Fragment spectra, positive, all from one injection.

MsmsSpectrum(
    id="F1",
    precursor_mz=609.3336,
    peakList=[(89.0609,28),(124.0769,65,"C7H10NO+"),(133.0865,41),(164.0719,29),(180.1029,999,"C10H14NO2+"),(181.1057,110),(182.0821,36),(287.1419,27),(301.1568,25),(303.1718,483,"C17H23N2O3+"),(304.1744,79),(317.1508,23),(484.2474,38),(486.2621,33),(607.3341,46)]
)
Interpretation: C33H45N4O7+; most likely C33H44N4O7 as [M+H]+. No structure assigned. RT 5.0 min.
Ranked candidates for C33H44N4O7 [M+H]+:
- CCC1=C(C)C(Cc2[nH]c(Cc3[nH]c(CC4NC(=O)C(C)=C4CCO)c(C)c3CCC(=O)O)c(CCC(=O)O)c2C)NC1=O, p=30%
- CC=C1C(=O)NC(Cc2[nH]c(Cc3[nH]c(=CC4NC(=O)C(C)C4CC)c(=CO)c3CCC(=O)O)c(CCC(=O)O)c2C)C1C, p=4%
- CCC1C(=O)NC(Cc2[nH]c(Cc3[nH]c(C=C4NC(=O)C(C)C4CC)c(C)c3CCC(=O)O)c(CCC(=O)O)c2C)C1=CO, p=4%
- something else, p=62%

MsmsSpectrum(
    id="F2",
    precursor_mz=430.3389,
    peakList=[(100.0775,20,"C5H10NO+"),(110.0619,6),(128.0731,230,"C6H10NO2+"),(129.0763,17),(135.1189,6),(140.1090,19,"C8H14NO+"),(147.1195,12),(156.1050,19),(158.1187,7),(159.1202,9),(161.1353,46),(162.1388,7),(255.2149,32,"C19H27+"),(256.2196,7),(273.2262,41),(274.2299,7),(412.3277,11,"C27H42NO2+"),(430.3390,999,"C27H44NO3+ (precursor)")]
)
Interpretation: C27H44NO3+; most likely C27H43NO3 as [M+H]+. No structure assigned. RT 4.8 min.

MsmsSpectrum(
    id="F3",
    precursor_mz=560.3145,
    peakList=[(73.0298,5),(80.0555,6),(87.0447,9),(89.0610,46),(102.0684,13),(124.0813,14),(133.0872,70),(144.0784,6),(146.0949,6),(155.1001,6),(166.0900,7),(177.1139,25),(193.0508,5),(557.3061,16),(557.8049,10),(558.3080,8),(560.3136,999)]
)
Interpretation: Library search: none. No formula scored well. By mass alone: 89.0610 C4H9O2+, 87.0447 C4H7O2+, 73.0298 C3H5O2+. RT 4.6 min.

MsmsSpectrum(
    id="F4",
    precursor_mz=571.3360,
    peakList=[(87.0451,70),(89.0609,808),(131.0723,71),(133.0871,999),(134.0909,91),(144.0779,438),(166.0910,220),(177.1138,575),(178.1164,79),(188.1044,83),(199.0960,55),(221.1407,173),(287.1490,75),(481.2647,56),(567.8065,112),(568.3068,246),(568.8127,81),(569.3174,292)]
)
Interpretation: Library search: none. No formula scored well. By mass alone: 89.0609 C4H9O2+, 87.0451 C4H7O2+. RT 4.6 min.

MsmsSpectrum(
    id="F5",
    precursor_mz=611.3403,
    peakList=[(124.0752,27),(164.0705,20),(180.1012,999),(181.1043,110),(182.0811,32),(287.1377,26),(303.1691,206,"C12H23N4O5+"),(304.1728,43),(305.1838,28),(484.2407,50),(609.3417,27)]
)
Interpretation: C33H47N4O7+; most likely C33H46N4O7 as [M+H]+. No structure assigned. RT 5.1 min.

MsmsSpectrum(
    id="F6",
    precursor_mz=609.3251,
    peakList=[(124.0750,60),(164.0699,36),(180.1008,999),(181.1042,112),(182.0804,42),(287.1370,31),(303.1686,494,"C12H23N4O5+"),(304.1707,74),(317.1458,22),(358.1847,41),(484.2429,38),(486.2569,37),(607.3322,49)]
)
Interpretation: C33H45N4O7+; most likely C33H44N4O7 as [M+H]+. No structure assigned. RT 5.0 min.
Ranked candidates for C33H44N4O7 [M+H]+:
- CCC1=C(C)C(Cc2[nH]c(Cc3[nH]c(CC4NC(=O)C(C)=C4CCO)c(C)c3CCC(=O)O)c(CCC(=O)O)c2C)NC1=O, p=30%
- CC=C1C(=O)NC(Cc2[nH]c(Cc3[nH]c(=CC4NC(=O)C(C)C4CC)c(=CO)c3CCC(=O)O)c(CCC(=O)O)c2C)C1C, p=4%
- CCC1C(=O)NC(Cc2[nH]c(Cc3[nH]c(C=C4NC(=O)C(C)C4CC)c(C)c3CCC(=O)O)c(CCC(=O)O)c2C)C1=CO, p=4%
- something else, p=62%

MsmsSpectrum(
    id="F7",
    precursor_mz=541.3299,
    peakList=[(89.0625,211),(102.0695,60),(124.0802,74),(125.0959,60,"C8H13O+"),(133.0880,164,"C6H13O3+"),(166.0905,108),(177.1158,70),(180.1047,89),(197.1206,70),(206.0825,119),(215.1302,999,"C11H19O4+"),(216.1367,149),(259.1569,121,"C13H23O5+"),(271.1464,59),(303.1811,107,"C15H27O6+"),(421.2421,185,"C20H37O9+"),(538.3339,150),(539.3342,106)]
)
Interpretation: C25H49O12+; most likely C25H48O12 as [M+H]+. No structure assigned. This scan alone may not settle the call. RT 4.9 min.
Ranked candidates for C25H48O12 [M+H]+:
- O=C(O)CCCCCCCC(=O)OCCOCCOCCOCCOCCOCCOCCOCCO (in silico), p=15%
- something else, p=85%

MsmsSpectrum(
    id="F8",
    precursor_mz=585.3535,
    peakList=[(89.0606,511,"C4H9O2+"),(102.0680,232),(124.0809,258),(133.0875,672,"C6H13O3+"),(166.0886,351),(177.1132,405,"C8H17O4+"),(180.1041,237),(215.1291,999,"C11H19O4+"),(259.1588,192),(301.1569,177),(303.1806,175,"C15H27O6+"),(339.1353,182),(343.1675,171),(437.2399,120,"C20H37O10+"),(481.2666,134,"C22H41O11+"),(558.0245,123),(582.3615,429),(583.3776,284)]
)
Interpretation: C27H53O13+; most likely C27H52O13 as [M+H]+. No structure assigned. This scan alone may not settle the call. RT 5.0 min.
Ranked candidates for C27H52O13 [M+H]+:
- O=C(O)CCCCCCCC(=O)OCCOCCOCCOCCOCCOCCOCCOCCOCCO (in silico), p=7%
- O=C(CCCCCCCC(=O)OCCOCCOCCOCCOCCO)OCCOCCOCCOCCO (in silico), p=7%
- something else, p=86%

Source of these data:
Species: Homo sapiens
Acquired on: maXis
Preparation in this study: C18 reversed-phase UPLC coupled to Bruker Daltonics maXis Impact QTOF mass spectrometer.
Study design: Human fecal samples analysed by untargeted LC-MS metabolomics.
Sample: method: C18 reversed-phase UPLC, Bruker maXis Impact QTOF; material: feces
Data set: ONR - Human- QTOF
Tags: human, fecal
